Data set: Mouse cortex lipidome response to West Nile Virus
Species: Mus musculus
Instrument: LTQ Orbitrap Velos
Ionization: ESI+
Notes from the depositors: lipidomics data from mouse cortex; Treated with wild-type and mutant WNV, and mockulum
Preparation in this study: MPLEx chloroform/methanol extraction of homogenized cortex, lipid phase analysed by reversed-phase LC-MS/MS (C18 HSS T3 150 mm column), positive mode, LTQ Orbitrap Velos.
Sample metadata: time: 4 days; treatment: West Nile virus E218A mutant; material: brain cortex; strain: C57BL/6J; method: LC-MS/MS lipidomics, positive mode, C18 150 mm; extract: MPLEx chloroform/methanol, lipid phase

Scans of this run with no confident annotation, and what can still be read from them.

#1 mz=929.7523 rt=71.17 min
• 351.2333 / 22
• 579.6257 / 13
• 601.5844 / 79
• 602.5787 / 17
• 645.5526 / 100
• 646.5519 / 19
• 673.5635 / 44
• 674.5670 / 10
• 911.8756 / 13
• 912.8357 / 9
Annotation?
The ion is C59H102NaO6+. This scan alone may not settle the call.

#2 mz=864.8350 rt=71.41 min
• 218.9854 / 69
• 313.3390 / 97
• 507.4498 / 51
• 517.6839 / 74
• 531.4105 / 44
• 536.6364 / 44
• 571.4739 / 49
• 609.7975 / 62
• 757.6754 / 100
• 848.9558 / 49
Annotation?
Tentative composition C55H110NO5+. This scan alone may not settle the call.

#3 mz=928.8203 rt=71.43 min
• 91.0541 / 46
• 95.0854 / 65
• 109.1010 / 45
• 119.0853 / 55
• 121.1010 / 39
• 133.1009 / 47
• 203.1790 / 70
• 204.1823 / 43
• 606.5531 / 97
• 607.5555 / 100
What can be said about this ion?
Tentative composition C59H108NO6+. The selected precursor is its M+2 isotope peak. Estimated probability 0.62.

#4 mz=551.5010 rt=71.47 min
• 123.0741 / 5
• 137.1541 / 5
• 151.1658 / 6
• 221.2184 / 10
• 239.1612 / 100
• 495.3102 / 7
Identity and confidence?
The ion is C35H67O4+. This scan alone may not settle the call.

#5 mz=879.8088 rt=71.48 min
• 577.6886 / 12
• 578.6157 / 54
• 579.5801 / 100 <C37H75N2O2+>
• 580.5995 / 82 <C38H78NO2+>
• 604.6055 / 16
• 605.5958 / 31 <C39H77N2O2+>
• 606.5837 / 32 <C39H76NO3+>
• 861.7853 / 6
• 862.8187 / 35
Identity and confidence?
Tentative composition C54H107N2O6+. Estimated probability 0.65.

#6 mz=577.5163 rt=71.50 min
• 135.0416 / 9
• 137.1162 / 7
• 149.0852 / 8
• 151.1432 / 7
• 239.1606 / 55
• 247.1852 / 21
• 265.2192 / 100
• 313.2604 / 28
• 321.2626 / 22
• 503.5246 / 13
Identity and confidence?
The ion is C37H69O4+. This scan alone may not settle the call.

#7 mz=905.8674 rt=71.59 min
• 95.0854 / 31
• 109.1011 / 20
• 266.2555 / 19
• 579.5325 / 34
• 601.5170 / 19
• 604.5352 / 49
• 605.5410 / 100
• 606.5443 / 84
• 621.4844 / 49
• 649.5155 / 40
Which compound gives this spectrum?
Fragments with one fitting formula: 109.1011 C8H13+, 95.0854 C7H11+.

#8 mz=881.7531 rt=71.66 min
• 597.6190 / 36 <C39H81O3+>
• 598.5616 / 8
• 599.5387 / 100
• 600.5245 / 29
• 601.6365 / 26
• 602.6552 / 7
• 603.6570 / 6
• 625.5743 / 67 <C39H77O5+>
• 626.5990 / 14
• 627.6676 / 7
Best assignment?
Ion C55H102NaO6+, likely [M+Na]+ of C55H102O6; structure open. Likely class: Glycerolipids. This scan alone may not settle the call. Estimated probability 0.90.

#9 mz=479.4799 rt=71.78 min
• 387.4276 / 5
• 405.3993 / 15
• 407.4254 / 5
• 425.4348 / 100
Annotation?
Formula candidates: C32H63O2+ (32% of fragment height).

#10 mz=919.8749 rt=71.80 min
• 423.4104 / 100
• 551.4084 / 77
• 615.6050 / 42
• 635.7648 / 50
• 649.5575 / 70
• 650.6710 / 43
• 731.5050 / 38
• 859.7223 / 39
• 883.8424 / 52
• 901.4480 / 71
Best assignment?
Tentative composition C58H115N2O5+. This scan alone may not settle the call.

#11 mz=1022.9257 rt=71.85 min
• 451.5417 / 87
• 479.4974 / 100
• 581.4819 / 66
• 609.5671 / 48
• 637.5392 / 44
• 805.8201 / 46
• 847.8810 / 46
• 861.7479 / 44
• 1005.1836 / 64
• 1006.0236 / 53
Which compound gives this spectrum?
Tentative composition C63H124NO8+. This scan alone may not settle the call.

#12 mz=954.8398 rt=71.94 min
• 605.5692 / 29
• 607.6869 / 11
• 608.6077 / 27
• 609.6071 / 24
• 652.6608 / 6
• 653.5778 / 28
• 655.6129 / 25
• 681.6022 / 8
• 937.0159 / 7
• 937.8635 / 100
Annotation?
Tentative composition C61H110NO6+. The selected precursor is its M+2 isotope peak.

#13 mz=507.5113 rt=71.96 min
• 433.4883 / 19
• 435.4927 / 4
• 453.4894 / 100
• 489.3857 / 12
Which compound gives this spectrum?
Tentative composition C34H67O2+. This scan alone may not settle the call. Some main peaks are unassigned, so the spectrum may be mixed.

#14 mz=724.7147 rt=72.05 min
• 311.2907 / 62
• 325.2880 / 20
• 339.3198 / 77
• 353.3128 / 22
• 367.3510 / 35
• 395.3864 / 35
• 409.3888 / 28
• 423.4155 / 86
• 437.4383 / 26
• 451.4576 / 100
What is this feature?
Tentative composition C46H94NO4+.

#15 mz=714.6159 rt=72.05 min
• 135.1152 / 5
• 137.9944 / 5
• 163.9219 / 4
• 251.1806 / 4
• 369.3488 / 15
• 371.1860 / 4
• 395.2823 / 4
• 417.7149 / 4
• 450.5021 / 100 <C31H64N+>
Identity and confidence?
Tentative composition C49H80NO2+. This scan alone may not settle the call. Estimated probability 0.70.
